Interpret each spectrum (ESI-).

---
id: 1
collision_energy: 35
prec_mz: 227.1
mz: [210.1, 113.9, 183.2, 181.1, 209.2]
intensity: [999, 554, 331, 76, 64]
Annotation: Best ion formula, uncertain: C11H19N2O3-. The call may need more than this one scan. The spectrum may be mixed. Observed at 1798 s.

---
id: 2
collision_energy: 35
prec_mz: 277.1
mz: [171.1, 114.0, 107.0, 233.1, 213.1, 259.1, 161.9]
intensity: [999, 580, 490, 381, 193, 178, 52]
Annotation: Best ion formula, uncertain: C14H17N2O4-. The call may need more than this one scan. Observed at 1723 s.

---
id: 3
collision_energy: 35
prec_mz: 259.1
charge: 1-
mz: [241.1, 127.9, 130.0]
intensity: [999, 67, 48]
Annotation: Best ion formula, uncertain: C11H19N2O5-. The call may need more than this one scan. Observed at 1777 s.

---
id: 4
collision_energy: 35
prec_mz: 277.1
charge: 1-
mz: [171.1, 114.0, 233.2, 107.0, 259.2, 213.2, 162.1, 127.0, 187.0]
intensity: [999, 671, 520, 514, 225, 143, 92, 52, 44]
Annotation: Best ion formula, uncertain: C14H17N2O4-. The call may need more than this one scan. Observed at 1696 s.

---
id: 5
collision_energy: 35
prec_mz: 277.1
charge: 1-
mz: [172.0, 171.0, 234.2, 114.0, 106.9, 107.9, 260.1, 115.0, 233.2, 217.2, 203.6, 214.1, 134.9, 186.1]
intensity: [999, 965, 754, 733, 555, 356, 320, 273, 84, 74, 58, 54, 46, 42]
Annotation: Best ion formula, uncertain: C14H17N2O4-. The call may need more than this one scan. Observed at 1704 s.

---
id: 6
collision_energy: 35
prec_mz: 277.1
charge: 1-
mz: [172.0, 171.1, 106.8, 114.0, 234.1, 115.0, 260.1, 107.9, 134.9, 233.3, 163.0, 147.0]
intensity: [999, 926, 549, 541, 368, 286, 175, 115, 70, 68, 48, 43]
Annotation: Best ion formula, uncertain: C14H17N2O4-. The call may need more than this one scan. Observed at 1707 s.

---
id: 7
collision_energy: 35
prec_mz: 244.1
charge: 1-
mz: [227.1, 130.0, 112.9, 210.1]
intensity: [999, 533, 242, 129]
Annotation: Best ion formula, uncertain: C10H18N3O4-. The call may need more than this one scan. Observed at 1679 s.

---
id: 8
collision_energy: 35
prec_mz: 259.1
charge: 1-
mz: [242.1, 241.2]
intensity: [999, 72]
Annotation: Best ion formula, uncertain: C11H19N2O5-. The call may need more than this one scan. Observed at 1797 s.

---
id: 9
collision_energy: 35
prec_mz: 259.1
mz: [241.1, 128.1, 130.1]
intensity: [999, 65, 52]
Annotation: Best ion formula, uncertain: C11H19N2O5-. The call may need more than this one scan. Observed at 1730 s.

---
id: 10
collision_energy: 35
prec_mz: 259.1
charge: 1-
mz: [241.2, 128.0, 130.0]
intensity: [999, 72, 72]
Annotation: Best ion formula, uncertain: C11H19N2O5-. The call may need more than this one scan. Observed at 1701 s.

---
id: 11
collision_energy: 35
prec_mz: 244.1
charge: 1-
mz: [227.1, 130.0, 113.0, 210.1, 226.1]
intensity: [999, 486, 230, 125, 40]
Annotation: Best ion formula, uncertain: C10H18N3O4-. The call may need more than this one scan. Observed at 1682 s.

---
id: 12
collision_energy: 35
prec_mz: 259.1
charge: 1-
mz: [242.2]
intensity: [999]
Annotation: Best ion formula, uncertain: C11H19N2O5-. The call may need more than this one scan. Observed at 1799 s.

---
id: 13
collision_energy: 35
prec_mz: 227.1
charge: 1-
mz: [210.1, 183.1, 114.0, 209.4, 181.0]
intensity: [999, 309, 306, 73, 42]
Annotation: Best ion formula, uncertain: C11H19N2O3-. The call may need more than this one scan. Estimated probability 0.82. The spectrum may be mixed. Observed at 1795 s.

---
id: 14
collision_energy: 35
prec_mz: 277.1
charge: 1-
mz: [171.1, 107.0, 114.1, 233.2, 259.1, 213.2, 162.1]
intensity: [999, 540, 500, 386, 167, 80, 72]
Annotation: Best ion formula, uncertain: C14H17N2O4-. The call may need more than this one scan. Observed at 1699 s.

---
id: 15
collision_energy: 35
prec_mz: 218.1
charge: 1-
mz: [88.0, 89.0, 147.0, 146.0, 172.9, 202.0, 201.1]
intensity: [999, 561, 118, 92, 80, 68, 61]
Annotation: Best ion formula, uncertain: C9H16NO5-. The call may need more than this one scan. Observed at 1681 s.

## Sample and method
Listed for the study as a whole: food metagenome, blank sample
Instrument: LTQ-FT (Thermo Fisher Scientific)
This injection: organism: food metagenome; food: Pork hum
Data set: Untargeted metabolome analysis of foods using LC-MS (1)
